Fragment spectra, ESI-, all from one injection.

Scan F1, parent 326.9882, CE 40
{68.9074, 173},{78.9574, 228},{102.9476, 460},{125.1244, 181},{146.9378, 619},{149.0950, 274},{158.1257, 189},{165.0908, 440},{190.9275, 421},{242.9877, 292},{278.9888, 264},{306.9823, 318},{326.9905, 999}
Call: Likely inorganic or metal-containing ion. This scan alone may not settle the call. The spectrum may be mixed. Elutes at 7.8 min.

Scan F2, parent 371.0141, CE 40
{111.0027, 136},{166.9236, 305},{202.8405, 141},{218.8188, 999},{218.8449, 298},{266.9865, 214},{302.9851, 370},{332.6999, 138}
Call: Likely inorganic or metal-containing ion. The spectrum may be mixed. Elutes at 7.8 min.

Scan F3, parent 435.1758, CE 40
{52.9498, 40},{78.9576, 146} O3P-,{110.9836, 82},{167.0104, 67},{185.0209, 60},{199.1699, 679} C12H23O2-,{218.7970, 52},{218.8197, 246},{218.8414, 73},{267.1973, 148} C16H27O3-,{267.2323, 999},{268.2363, 39},{367.1882, 288},{374.9879, 39},{415.0025, 44}
Call: C17H33NaO9P-; most likely C16H33O7P as [M-H+HCOONa]-. No structure assigned. Class: Glycerophospholipids. Another ion of the same compound would help confirm this. The spectrum may be mixed. Elutes at 7.9 min.

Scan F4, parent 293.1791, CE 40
{79.9562, 295},{80.9639, 70} HO3S-,{89.0228, 46} C3H5O3-,{92.9945, 54},{96.9591, 44} HO4S-,{132.0638, 31},{188.1613, 30},{220.1447, 55},{221.1546, 58} C14H21O2- loss of H8O2S,{236.1052, 33},{252.9891, 90},{272.9942, 98},{293.1790, 999} C14H29O4S- precursor
Call: C14H29O4S-; most likely C14H30O4S as [M-H]-. No structure assigned. The spectrum may be mixed. Elutes at 7.9 min.
Ranked candidates for C14H30O4S [M-H]-: sodium-tetradecyl-sulfate, CCCCC(CC)CCC(CC(C)C)OS(=O)(=O)O, p=20% | 1-hydroxytetradecane-1-sulfonic acid, CCCCCCCCCCCCCC(O)S(=O)(=O)O, p=5% | 13-hydroxytetradecane-2-sulfonic acid, CC(O)CCCCCCCCCCC(C)S(=O)(=O)O, p=4% | Myristyl sulfate, CCCCCCCCCCCCCCOS(=O)(=O)O, p=4% | not listed, p=67%

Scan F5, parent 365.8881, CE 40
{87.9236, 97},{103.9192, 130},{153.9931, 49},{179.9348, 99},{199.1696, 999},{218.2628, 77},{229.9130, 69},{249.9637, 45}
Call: Likely inorganic or metal-containing ion. This scan alone may not settle the call. Elutes at 7.9 min.

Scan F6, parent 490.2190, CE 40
{78.9578, 135} O3P-,{140.0106, 42},{196.0374, 87},{214.0479, 22},{225.1316, 12},{225.1856, 999} C14H25O2-,{226.1874, 22},{422.2311, 733} C19H37NO7P- loss of CHNaO2,{423.2337, 21},{490.2152, 23} C20H38NNaO9P- precursor
Call: Tentatively the lipid LPE 14:1 (C19H38NO7P, [M-H+HCOONa]-). Another ion of the same compound would help confirm this. Elutes at 7.9 min.

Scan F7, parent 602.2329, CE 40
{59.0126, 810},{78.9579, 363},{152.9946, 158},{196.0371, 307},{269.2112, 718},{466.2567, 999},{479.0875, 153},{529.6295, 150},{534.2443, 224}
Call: Ranked ion formulas (unconfirmed): C27H41NO12P-, score 0.18. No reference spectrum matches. Elutes at 7.9 min.

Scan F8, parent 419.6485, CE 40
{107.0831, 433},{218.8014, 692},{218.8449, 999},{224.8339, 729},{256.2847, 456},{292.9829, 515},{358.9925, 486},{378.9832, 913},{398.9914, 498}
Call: Likely inorganic or metal-containing ion. The spectrum may be mixed. Elutes at 7.9 min.

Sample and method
Organism: Edwardsiella tarda
Instrument: Agilent 6470A
Material: Bacterial cells
Time: 5 h
Strain: ATCC 15947
Medium: M9 minimal medium
Treatment: exogenous L-arginine
Sample: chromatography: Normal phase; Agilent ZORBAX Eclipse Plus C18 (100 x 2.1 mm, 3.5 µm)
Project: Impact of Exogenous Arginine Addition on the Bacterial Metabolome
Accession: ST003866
